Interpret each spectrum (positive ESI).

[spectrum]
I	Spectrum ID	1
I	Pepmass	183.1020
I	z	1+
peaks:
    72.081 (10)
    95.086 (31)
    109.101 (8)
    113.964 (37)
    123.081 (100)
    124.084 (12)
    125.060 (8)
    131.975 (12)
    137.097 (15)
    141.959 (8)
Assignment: Likely formula C10H14O3 ([M+H]+, ion C10H15O3+). Estimated probability 0.79. It comes off at 3.4 min.
Peaks: 137.097 C9H13O+ loss of CH2O2; 125.060 C7H9O2+ loss of C3H6O; 109.101 C8H13+ loss of C2H2O3; 95.086 C7H11+ loss of C3H4O3

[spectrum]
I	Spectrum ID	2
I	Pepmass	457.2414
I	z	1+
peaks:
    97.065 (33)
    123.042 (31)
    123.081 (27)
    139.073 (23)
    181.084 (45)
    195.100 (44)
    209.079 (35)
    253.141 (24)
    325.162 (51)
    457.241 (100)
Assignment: By mass alone: 97.065 C6H9O+. It comes off at 3.2 min.

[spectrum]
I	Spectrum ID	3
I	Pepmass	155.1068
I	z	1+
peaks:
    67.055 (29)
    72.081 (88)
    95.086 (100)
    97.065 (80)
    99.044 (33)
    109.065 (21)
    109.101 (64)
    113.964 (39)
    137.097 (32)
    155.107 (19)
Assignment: Likely formula C9H14O2 ([M+H]+, ion C9H15O2+). Estimated probability 0.85. It comes off at 3.2 min.
Peaks: 155.107 C9H15O2+ (precursor); 137.097 C9H13O+ loss of H2O; 109.101 C8H13+ loss of CH2O2; 109.065 C7H9O+ loss of C2H6O; 99.044 C5H7O2+ loss of C4H8; 97.065 C6H9O+ loss of C3H6O; 95.086 C7H11+ loss of C2H4O2; 67.055 C5H7+ loss of C4H8O2

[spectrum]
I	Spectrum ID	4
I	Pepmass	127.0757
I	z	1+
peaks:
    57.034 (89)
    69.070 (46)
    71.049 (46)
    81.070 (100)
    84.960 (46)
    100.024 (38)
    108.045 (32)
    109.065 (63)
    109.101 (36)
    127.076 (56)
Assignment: Likely formula C7H10O2 ([M+H]+, ion C7H11O2+). Estimated probability 0.88. It comes off at 2.9 min.
Peaks: 127.076 C7H11O2+ (precursor); 109.065 C7H9O+ loss of H2O; 81.070 C6H9+ loss of CH2O2; 71.049 C4H7O+ loss of C3H4O; 69.070 C5H9+ loss of C2H2O2; 57.034 C3H5O+ loss of C4H6O

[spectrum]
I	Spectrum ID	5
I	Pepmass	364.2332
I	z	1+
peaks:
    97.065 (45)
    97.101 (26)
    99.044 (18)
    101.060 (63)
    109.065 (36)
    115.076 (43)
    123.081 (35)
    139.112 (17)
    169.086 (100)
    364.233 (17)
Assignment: Likely formula C17H30O7 ([M+NH4]+, ion C17H34NO7+). Estimated probability 0.88. It comes off at 2.9 min.
Peaks: 364.233 C17H34NO7+ (precursor); 169.086 C9H13O3+; 139.112 C9H15O+; 115.076 C6H11O2+; 109.065 C7H9O+; 101.060 C5H9O2+; 99.044 C5H7O2+; 97.101 C7H13+; 97.065 C6H9O+

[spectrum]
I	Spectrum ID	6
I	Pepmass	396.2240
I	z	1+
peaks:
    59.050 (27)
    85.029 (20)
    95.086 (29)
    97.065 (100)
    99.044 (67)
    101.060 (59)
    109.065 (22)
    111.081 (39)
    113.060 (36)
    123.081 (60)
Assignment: Likely formula C17H30O9 ([M+NH4]+, ion C17H34NO9+). Estimated probability 0.81. It comes off at 3.4 min.
Peaks: 113.060 C6H9O2+; 111.081 C7H11O+; 109.065 C7H9O+; 101.060 C5H9O2+; 99.044 C5H7O2+; 97.065 C6H9O+; 95.086 C7H11+; 85.029 C4H5O2+; 59.050 C3H7O+

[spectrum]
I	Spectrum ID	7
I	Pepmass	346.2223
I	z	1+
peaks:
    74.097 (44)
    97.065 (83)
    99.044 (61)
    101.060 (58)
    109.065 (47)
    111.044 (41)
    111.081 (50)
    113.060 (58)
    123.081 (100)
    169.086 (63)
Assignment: Ion formula probably C17H32NO6+. A better scan would help confirm this. Estimated probability 0.88. It comes off at 2.9 min.
Peaks: 169.086 C9H13O3+; 113.060 C6H9O2+; 111.081 C7H11O+; 111.044 C6H7O2+; 109.065 C7H9O+; 101.060 C5H9O2+; 99.044 C5H7O2+; 97.065 C6H9O+; 74.097 C4H12N+

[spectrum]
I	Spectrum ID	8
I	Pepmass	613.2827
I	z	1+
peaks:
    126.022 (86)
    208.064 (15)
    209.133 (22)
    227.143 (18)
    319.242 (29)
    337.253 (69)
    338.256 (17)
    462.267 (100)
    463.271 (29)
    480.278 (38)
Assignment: [M+NH4]+ of C26H45NO10S2; a weak lead is 3-Sulfocholyltaurine, CC(CCC(=O)NCCS(=O)(=O)O)C1CCC2C3C(O)CC4CC(OS(=O)(=O)O)CCC4(C)C3CC(O)C12C or something close to it. Estimated probability 0.52. It comes off at 3.3 min.
Candidates for C26H45NO10S2 [M+NH4]+, with the chance of each: 3-Sulfocholyltaurine, CC(CCC(=O)NCCS(=O)(=O)O)C1CCC2C3C(O)CC4CC(OS(=O)(=O)O)CCC4(C)C3CC(O)C12C: 28%; CC(CCC(=O)NCCS(=O)(=O)O)C1CCC2C3C(OS(=O)(=O)O)CC4CC(O)CCC4(C)C3CC(O)C12C: 14%; CC(CCC(=O)NCCS(=O)(=O)O)C1CCC2C3C(O)CC4CC(O)CCC4(C)C3CC(OS(=O)(=O)O)C12C (in silico): 3%; other: 55%
Peaks: 227.143 C16H19O+; 208.064 C7H14NO4S+; 126.022 C2H8NO3S+

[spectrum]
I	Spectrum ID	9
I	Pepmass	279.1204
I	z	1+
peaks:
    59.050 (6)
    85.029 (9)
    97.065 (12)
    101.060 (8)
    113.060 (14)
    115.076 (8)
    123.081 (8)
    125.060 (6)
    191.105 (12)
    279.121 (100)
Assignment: Ion formula probably C13H20NaO5+. Estimated probability 0.58. It comes off at 2.9 min.
Peaks: 279.121 C13H20NaO5+ (precursor); 191.105 C10H16NaO2+ loss of C3H4O3; 125.060 C7H9O2+; 115.076 C6H11O2+; 113.060 C6H9O2+; 101.060 C5H9O2+; 97.065 C6H9O+; 85.029 C4H5O2+; 59.050 C3H7O+

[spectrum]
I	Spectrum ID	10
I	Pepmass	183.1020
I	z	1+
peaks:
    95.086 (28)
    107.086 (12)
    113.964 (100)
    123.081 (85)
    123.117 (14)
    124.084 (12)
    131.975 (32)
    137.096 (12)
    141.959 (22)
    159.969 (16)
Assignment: Likely formula C10H14O3 ([M+H]+, ion C10H15O3+). Some main peaks are unassigned, so the spectrum may be mixed. It comes off at 3.0 min.

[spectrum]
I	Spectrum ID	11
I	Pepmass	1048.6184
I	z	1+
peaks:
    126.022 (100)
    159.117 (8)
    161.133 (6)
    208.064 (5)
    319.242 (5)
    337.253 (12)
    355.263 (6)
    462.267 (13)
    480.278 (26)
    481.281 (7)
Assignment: [2M+NH4]+ of C26H45NO7S; a weak lead is taurohyocholic acid, CC(CCC(=O)NCCS(=O)(=O)O)C1CCC2C3C(O)C(O)C4CC(O)CCC4(C)C3CCC12C or something close to it. This ion alone may not settle the call. Estimated probability 0.65. It comes off at 3.3 min.
Peaks: 355.263 C24H35O2+; 208.064 C7H14NO4S+; 161.133 C12H17+; 159.117 C12H15+; 126.022 C2H8NO3S+

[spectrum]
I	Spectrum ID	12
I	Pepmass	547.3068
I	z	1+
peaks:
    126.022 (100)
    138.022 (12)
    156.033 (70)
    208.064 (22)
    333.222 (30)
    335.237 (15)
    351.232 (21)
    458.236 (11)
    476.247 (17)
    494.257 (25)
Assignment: Ion formula probably C26H47N2O8S+. A better scan would help confirm this. Estimated probability 0.54. It comes off at 3.3 min.
Peaks: 494.257 C26H40NO6S+ loss of 2 H2O + NH3; 476.247 C26H38NO5S+ loss of H9NO3; 458.236 C26H36NO4S+ loss of H11NO4; 208.064 C7H14NO4S+; 156.033 C3H10NO4S+; 138.022 C3H8NO3S+; 126.022 C2H8NO3S+

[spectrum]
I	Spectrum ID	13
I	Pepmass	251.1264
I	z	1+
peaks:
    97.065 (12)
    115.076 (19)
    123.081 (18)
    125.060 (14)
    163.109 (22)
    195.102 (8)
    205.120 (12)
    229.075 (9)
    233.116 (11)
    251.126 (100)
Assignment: Neutral losses: H2O to 233.116, CH2O2 to 205.120. By mass alone: 125.060 C7H9O2+, 115.076 C6H11O2+, 97.065 C6H9O+. Tentative formulas, best first: C12H20NaO4+, score 0.08. It comes off at 3.0 min.

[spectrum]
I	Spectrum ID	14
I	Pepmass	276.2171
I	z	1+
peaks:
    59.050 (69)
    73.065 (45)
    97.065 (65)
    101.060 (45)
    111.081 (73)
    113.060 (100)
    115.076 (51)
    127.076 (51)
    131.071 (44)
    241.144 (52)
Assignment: Likely formula C14H26O4 ([M+NH4]+, ion C14H30NO4+). A better scan would help confirm this. Estimated probability 0.73. It comes off at 3.2 min.
Peaks: 131.071 C6H11O3+; 127.076 C7H11O2+; 115.076 C6H11O2+; 113.060 C6H9O2+; 111.081 C7H11O+; 101.060 C5H9O2+; 97.065 C6H9O+; 73.065 C4H9O+; 59.050 C3H7O+

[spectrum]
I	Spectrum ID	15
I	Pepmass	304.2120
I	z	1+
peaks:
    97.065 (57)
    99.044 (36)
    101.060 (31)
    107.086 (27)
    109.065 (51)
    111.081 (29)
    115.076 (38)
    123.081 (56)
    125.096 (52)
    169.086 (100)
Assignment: Ion formula probably C15H30NO5+. This ion alone may not settle the call. Estimated probability 0.75. It comes off at 3.1 min.
Peaks: 125.096 C8H13O+; 115.076 C6H11O2+; 111.081 C7H11O+; 109.065 C7H9O+; 107.086 C8H11+; 101.060 C5H9O2+; 99.044 C5H7O2+; 97.065 C6H9O+

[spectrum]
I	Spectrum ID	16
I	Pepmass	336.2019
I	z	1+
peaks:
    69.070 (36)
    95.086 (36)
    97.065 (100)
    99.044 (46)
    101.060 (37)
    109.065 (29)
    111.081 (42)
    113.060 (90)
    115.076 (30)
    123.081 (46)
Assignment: Likely formula C15H26O7 ([M+NH4]+, ion C15H30NO7+). Estimated probability 0.80. It comes off at 3.3 min.
Peaks: 115.076 C6H11O2+; 113.060 C6H9O2+; 111.081 C7H11O+; 109.065 C7H9O+; 101.060 C5H9O2+; 99.044 C5H7O2+; 97.065 C6H9O+; 95.086 C7H11+; 69.070 C5H9+

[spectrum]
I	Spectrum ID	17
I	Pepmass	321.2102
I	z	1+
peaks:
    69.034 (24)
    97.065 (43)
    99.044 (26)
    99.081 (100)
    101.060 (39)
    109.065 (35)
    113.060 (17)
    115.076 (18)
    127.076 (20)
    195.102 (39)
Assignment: Likely formula C15H26O6 ([M+NH4]+, ion C15H30NO6+). What was isolated is the M+1 isotope of that ion. Estimated probability 0.79. It comes off at 3.4 min.

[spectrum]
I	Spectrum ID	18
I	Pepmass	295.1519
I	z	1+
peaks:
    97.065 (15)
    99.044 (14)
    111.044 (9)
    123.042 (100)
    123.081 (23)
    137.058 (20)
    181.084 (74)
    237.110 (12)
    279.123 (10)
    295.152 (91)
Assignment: Likely formula C14H24O5 ([M+Na]+, ion C14H24NaO5+). Estimated probability 0.79. It comes off at 3.1 min.
Peaks: 295.152 C14H24NaO5+ (precursor); 237.110 C11H18NaO4+ loss of C3H6O; 181.084 C8H14NaO3+; 137.058 C6H10NaO2+; 123.042 C5H8NaO2+; 111.044 C6H7O2+; 99.044 C5H7O2+; 97.065 C6H9O+

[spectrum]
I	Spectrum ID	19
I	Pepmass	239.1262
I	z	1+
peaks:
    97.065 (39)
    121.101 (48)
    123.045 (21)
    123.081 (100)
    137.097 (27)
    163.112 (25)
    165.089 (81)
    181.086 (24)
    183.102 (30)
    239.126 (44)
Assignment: Likely formula C11H20O4 ([M+Na]+, ion C11H20NaO4+). A better scan would help confirm this. Estimated probability 0.80. It comes off at 3.1 min.
Peaks: 239.126 C11H20NaO4+ (precursor); 183.102 C10H15O3+ loss of CH5NaO; 165.089 C8H14NaO2+ loss of C3H6O2; 163.112 C11H15O+ loss of H5NaO3; 137.097 C9H13O+; 123.045 C7H7O2+; 97.065 C6H9O+

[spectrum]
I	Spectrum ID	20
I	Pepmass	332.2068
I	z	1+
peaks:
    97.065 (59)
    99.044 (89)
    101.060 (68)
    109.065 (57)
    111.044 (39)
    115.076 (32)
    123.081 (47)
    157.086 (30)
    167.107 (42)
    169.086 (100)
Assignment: Ion formula probably C16H30NO6+. A better scan would help confirm this. Estimated probability 0.70. It comes off at 3.1 min.
Peaks: 169.086 C9H13O3+; 167.107 C10H15O2+; 157.086 C8H13O3+; 115.076 C6H11O2+; 111.044 C6H7O2+; 109.065 C7H9O+; 101.060 C5H9O2+; 99.044 C5H7O2+; 97.065 C6H9O+

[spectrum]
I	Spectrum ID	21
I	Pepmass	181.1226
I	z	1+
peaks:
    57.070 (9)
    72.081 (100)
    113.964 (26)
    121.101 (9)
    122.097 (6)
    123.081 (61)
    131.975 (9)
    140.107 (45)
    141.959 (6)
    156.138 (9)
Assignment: Likely formula C11H16O2 ([M+H]+, ion C11H17O2+). Some main peaks are unassigned, so the spectrum may be mixed. It comes off at 3.1 min.

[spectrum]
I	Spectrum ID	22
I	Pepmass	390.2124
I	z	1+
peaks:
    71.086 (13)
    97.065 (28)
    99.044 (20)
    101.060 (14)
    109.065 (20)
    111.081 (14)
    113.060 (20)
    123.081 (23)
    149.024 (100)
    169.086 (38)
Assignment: Likely formula C18H28O8 ([M+NH4]+, ion C18H32NO8+). Estimated probability 0.83. It comes off at 3.1 min.
Peaks: 169.086 C9H13O3+; 149.024 C8H5O3+; 113.060 C6H9O2+; 111.081 C7H11O+; 109.065 C7H9O+; 101.060 C5H9O2+; 99.044 C5H7O2+; 97.065 C6H9O+; 71.086 C5H11+

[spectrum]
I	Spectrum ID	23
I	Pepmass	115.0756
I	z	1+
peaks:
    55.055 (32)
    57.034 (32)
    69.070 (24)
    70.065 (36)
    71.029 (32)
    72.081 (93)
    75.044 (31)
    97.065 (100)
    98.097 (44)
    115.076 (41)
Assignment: Neutral losses: H2O to 97.065, CH2O2 to 69.070, C2H4O2 to 55.055. By mass alone: 97.065 C6H9O+, 75.044 C3H7O2+, 70.065 C4H8N+, 69.070 C5H9+, 57.034 C3H5O+, 55.055 C4H7+. Commonly read as 70.065 (proline immonium), though other structures fit. It comes off at 3.2 min.

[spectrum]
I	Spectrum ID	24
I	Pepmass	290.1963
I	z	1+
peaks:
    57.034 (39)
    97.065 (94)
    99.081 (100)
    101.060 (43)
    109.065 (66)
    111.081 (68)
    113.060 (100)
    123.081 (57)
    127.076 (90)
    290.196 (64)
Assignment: Likely formula C14H24O5 ([M+NH4]+, ion C14H28NO5+). A better scan would help confirm this. Estimated probability 0.81. It comes off at 3.0 min.
Peaks: 290.196 C14H28NO5+ (precursor); 127.076 C7H11O2+; 113.060 C6H9O2+; 111.081 C7H11O+; 109.065 C7H9O+; 101.060 C5H9O2+; 99.081 C6H11O+; 97.065 C6H9O+; 57.034 C3H5O+

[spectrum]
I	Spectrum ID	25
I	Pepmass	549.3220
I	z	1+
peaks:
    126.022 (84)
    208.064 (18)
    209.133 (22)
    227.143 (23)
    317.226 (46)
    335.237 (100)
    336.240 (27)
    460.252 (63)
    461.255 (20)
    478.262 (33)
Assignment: Ion formula probably C26H49N2O8S+. This ion alone may not settle the call. Estimated probability 0.81. It comes off at 3.0 min.
Peaks: 478.262 C26H40NO5S+ loss of H9NO3; 460.252 C26H38NO4S+ loss of H11NO4; 317.226 C16H33N2O2S+; 227.143 C16H19O+; 208.064 C7H14NO4S+; 126.022 C2H8NO3S+

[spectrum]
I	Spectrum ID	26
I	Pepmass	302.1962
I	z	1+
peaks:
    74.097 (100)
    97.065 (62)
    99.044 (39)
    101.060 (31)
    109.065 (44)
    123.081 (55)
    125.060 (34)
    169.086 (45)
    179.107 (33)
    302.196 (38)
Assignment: Composition C15H28NO5+; not identified further. A better scan would help confirm this. Estimated probability 0.91. It comes off at 2.9 min.
Peaks: 302.196 C15H28NO5+ (precursor); 169.086 C9H13O3+; 125.060 C7H9O2+; 109.065 C7H9O+; 101.060 C5H9O2+; 99.044 C5H7O2+; 97.065 C6H9O+

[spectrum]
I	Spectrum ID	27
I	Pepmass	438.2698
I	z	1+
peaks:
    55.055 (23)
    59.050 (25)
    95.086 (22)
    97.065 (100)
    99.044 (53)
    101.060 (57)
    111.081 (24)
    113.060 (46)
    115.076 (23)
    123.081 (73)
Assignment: Likely formula C20H36O9 ([M+NH4]+, ion C20H40NO9+). Estimated probability 0.80. It comes off at 3.3 min.
Peaks: 115.076 C6H11O2+; 113.060 C6H9O2+; 111.081 C7H11O+; 101.060 C5H9O2+; 99.044 C5H7O2+; 97.065 C6H9O+; 95.086 C7H11+; 59.050 C3H7O+; 55.055 C4H7+

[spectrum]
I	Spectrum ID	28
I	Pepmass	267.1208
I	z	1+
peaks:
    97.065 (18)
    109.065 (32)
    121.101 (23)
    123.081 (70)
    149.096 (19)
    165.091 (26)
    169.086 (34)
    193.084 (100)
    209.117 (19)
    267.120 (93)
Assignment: Likely formula C12H20O5 ([M+Na]+, ion C12H20NaO5+). Estimated probability 0.81. It comes off at 3.0 min.
Peaks: 267.120 C12H20NaO5+ (precursor); 209.117 C12H17O3+ loss of H3NaO2; 193.084 C9H14NaO3+ loss of C3H6O2; 169.086 C9H13O3+ loss of C3H7NaO2; 165.091 C10H13O2+; 149.096 C10H13O+; 109.065 C7H9O+; 97.065 C6H9O+

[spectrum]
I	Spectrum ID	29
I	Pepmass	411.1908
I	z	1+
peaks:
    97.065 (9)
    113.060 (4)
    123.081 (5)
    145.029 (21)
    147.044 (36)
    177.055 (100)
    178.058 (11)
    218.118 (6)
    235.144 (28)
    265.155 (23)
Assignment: Likely COc1cc(C=CC(=O)NCCCCNC(=O)C=Cc2ccc(O)cc2)ccc1O (C23H26N2O5, [M+H]+). Likely class: Cinnamic acids and derivatives. Estimated probability 0.70. It comes off at 3.4 min.
Candidates for C23H26N2O5 [M+H]+, with the chance of each: COc1cc(C=CC(=O)NCCCCNC(=O)C=Cc2ccc(O)cc2)ccc1O: 70%; Coumaroyl feruloylputrescine, COc1cc(C=CC(=O)N(CCCCN)C(=O)C=Cc2ccc(O)cc2)ccc1O: 4%; other: 26%
Peaks: 265.155 C14H21N2O3+; 235.144 C13H19N2O2+ from *NCCCCNC(=O)C=Cc1ccc(O)cc1; 218.118 C13H16NO2+ from *CCCCNC(=O)C=Cc1ccc(O)cc1; 177.055 C10H9O3+ feruloyl acylium; 147.044 C9H7O2+ coumaroyl acylium; 145.029 C9H5O2+; 113.060 C6H9O2+; 97.065 C6H9O+

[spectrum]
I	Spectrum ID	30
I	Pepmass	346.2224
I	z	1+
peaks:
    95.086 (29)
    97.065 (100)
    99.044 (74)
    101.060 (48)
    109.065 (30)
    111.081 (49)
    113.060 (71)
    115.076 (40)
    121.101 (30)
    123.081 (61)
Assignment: Likely formula C17H28O6 ([M+NH4]+, ion C17H32NO6+). Estimated probability 0.89. It comes off at 3.3 min.
Peaks: 115.076 C6H11O2+; 113.060 C6H9O2+; 111.081 C7H11O+; 109.065 C7H9O+; 101.060 C5H9O2+; 99.044 C5H7O2+; 97.065 C6H9O+; 95.086 C7H11+

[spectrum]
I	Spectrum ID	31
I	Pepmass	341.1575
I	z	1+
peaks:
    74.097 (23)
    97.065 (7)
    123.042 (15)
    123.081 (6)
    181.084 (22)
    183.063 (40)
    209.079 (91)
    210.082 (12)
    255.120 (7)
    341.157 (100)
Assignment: Likely formula C15H26O7 ([M+Na]+, ion C15H26NaO7+). Estimated probability 0.80. It comes off at 2.9 min.
Peaks: 341.157 C15H26NaO7+ (precursor); 255.120 C11H20NaO5+ loss of C4H6O2; 209.079 C9H14NaO4+; 183.063 C7H12NaO4+; 181.084 C8H14NaO3+; 123.042 C5H8NaO2+; 97.065 C6H9O+

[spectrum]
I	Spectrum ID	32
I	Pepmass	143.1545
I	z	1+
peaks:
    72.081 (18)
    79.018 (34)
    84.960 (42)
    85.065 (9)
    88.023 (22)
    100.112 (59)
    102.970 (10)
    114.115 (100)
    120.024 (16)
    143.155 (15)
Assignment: Likely formula C8H18N2 ([M+H]+, ion C8H19N2+). Estimated probability 0.73. It comes off at 3.0 min.
Peaks: 143.155 C8H19N2+ (precursor); 100.112 C6H14N+ loss of C2H5N; 72.081 C4H10N+ loss of C4H9N

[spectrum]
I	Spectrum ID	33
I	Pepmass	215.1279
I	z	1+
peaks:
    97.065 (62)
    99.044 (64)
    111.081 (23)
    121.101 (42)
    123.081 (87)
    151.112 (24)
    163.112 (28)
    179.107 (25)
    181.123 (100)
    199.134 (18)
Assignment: Composition C11H19O4+; not identified further. Estimated probability 0.93. It comes off at 3.1 min.
Peaks: 179.107 C11H15O2+ loss of 2 H2O; 151.112 C10H15O+ loss of CH2O2 + H2O; 111.081 C7H11O+; 99.044 C5H7O2+; 97.065 C6H9O+

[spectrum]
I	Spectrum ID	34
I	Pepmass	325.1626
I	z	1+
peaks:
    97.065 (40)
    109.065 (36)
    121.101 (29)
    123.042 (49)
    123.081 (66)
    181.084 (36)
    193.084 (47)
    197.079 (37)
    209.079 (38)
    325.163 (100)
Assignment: Ion formula probably C15H26NaO6+. A better scan would help confirm this. Estimated probability 0.68. It comes off at 3.2 min.
Peaks: 325.163 C15H26NaO6+ (precursor); 209.079 C9H14NaO4+; 197.079 C8H14NaO4+; 193.084 C9H14NaO3+; 181.084 C8H14NaO3+; 123.042 C5H8NaO2+; 109.065 C7H9O+; 97.065 C6H9O+

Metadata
Organism: Mus musculus
Mass spectrometer: Q Exactive
Study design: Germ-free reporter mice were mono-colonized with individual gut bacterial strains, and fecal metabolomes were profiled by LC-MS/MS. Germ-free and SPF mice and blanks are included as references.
Material: feces
Title: Mono-Colonized GF Reporter Mice
Tags: Germ-free, Mouse
